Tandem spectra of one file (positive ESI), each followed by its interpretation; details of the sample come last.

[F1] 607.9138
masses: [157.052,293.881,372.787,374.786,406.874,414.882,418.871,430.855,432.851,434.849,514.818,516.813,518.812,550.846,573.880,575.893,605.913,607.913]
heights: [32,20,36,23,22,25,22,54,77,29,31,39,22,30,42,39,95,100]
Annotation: Reads as inorganic or metal-containing ion. RT = 183 s

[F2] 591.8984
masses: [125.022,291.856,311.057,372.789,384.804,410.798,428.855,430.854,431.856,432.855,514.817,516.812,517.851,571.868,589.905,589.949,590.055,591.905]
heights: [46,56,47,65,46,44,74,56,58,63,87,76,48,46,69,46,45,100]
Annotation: Reads as inorganic or metal-containing ion. RT = 166 s

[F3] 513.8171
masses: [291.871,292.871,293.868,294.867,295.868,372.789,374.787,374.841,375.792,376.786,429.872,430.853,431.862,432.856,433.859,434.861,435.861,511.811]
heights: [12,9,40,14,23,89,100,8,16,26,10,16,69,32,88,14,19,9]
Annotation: Reads as inorganic or metal-containing ion. RT = 206 s

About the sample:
Organism listed for the study: Porites
Acquired on: maXis
Method: maXis QTOF
Project: Coral Interface Metabolomics
MassIVE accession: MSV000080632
